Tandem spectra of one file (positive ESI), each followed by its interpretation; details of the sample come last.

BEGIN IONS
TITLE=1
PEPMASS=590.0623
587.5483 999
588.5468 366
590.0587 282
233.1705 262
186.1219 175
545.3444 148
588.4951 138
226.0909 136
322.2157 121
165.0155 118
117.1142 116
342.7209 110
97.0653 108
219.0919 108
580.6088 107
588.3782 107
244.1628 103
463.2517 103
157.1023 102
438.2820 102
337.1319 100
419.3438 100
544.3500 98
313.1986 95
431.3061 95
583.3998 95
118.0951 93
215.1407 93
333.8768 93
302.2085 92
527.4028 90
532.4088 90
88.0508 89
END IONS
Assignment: By mass alone: 117.1142 C4H13N4+, 97.0653 C6H9O+. Formula: undetermined. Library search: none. Elutes at 11.1 min.

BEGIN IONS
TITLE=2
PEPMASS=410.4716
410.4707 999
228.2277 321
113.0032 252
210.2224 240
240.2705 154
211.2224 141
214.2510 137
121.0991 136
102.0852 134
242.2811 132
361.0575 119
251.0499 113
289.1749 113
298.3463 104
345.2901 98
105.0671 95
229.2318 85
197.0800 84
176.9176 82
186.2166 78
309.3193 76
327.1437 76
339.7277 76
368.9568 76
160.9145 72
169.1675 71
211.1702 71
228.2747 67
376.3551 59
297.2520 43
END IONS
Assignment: Tentative composition C28H60N+. Elutes at 10.5 min.

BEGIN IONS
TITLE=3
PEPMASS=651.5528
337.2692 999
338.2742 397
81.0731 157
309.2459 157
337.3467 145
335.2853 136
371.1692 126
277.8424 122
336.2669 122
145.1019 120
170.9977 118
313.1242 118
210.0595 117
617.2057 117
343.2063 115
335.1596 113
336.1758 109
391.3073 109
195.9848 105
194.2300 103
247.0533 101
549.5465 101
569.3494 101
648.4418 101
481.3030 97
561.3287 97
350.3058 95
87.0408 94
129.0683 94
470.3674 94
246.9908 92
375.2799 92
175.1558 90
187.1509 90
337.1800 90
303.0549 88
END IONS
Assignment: Tentative composition C38H76NaO6+. Another ion of the same compound would help confirm this. Elutes at 8.7 min.

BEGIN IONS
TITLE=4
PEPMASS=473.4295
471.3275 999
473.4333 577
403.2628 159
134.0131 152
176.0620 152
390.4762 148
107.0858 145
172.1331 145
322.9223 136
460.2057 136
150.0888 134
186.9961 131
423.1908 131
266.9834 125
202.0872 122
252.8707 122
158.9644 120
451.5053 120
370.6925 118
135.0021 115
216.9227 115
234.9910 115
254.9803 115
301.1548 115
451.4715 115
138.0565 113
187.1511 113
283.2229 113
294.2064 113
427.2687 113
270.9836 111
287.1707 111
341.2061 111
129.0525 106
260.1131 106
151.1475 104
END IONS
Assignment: By mass alone: 151.1475 C11H19+, 107.0858 C8H11+. Formula: undetermined. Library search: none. Elutes at 12.1 min.

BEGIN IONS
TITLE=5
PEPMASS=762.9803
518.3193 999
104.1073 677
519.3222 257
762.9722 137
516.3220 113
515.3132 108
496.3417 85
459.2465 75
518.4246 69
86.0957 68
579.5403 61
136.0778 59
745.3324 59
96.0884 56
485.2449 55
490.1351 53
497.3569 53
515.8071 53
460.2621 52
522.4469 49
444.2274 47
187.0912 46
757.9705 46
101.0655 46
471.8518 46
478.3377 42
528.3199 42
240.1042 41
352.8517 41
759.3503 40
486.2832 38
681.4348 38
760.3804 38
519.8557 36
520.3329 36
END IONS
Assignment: By mass alone: 104.1073 C5H14NO+, 86.0957 C5H12N+. Formula: undetermined. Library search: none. Elutes at 6.8 min.

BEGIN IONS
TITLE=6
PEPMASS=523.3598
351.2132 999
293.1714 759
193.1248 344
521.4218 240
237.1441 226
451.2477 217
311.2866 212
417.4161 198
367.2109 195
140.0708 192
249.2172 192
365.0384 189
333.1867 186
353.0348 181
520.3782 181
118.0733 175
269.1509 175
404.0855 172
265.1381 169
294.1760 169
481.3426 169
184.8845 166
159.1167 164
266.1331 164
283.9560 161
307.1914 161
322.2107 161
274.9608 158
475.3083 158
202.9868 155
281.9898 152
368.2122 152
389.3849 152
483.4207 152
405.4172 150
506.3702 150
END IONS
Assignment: By mass alone: 159.1167 C12H15+, 140.0708 C7H10NO2+. Formula: undetermined. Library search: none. Elutes at 9.7 min.

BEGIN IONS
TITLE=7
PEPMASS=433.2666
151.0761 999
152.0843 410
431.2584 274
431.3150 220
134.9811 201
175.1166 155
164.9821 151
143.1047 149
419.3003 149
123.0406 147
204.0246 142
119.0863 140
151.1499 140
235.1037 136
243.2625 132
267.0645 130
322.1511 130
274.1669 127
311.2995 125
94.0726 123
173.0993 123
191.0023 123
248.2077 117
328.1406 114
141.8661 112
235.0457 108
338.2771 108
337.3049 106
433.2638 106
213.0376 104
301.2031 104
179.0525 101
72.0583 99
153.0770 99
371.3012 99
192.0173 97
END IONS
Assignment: By mass alone: 151.0761 C9H11O2+, 119.0863 C9H11+. Formula: undetermined. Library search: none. Elutes at 8.2 min.

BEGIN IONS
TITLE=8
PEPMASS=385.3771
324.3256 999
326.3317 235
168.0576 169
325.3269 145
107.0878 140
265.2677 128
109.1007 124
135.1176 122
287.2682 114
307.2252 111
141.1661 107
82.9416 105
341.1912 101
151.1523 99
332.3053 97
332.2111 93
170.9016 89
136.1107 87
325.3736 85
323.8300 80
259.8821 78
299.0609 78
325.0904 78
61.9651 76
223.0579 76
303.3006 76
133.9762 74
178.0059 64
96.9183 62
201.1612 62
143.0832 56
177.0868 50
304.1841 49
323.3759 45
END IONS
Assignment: By mass alone: 135.1176 C10H15+, 109.1007 C8H13+. Candidate ion formulas, none certain: C23H49N2O2+ (33% of fragment height). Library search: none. Elutes at 8.3 min.

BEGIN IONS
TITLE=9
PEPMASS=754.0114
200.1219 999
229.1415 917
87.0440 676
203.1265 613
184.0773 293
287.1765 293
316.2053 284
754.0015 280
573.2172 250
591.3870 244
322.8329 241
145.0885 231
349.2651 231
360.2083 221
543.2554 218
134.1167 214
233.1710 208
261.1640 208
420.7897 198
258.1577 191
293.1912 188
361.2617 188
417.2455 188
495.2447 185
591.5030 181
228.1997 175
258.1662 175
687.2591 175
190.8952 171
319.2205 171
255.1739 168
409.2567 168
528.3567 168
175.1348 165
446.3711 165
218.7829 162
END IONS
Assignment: By mass alone: 134.1167 C6H16NO2+, 87.0440 C4H7O2+. Formula: undetermined. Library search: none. Elutes at 10.3 min.

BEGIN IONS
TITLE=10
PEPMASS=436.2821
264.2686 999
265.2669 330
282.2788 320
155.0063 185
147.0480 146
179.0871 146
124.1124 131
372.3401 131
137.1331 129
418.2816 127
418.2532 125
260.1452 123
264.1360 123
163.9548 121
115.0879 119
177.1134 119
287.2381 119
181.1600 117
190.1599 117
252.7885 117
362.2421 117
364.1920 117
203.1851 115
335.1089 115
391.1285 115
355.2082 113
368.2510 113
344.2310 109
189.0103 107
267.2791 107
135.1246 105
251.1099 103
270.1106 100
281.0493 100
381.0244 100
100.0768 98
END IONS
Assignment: Tentative composition C21H43NO6P+. Elutes at 6.5 min.

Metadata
Source: Mus musculus
Mass spectrometer: maXis
Run details: sex: female; health: healthy; genotype: specific pathogen free; method: extraction methanol-water (1:1); C18 positive ESI; extract: methanol-water (1:1)
Title: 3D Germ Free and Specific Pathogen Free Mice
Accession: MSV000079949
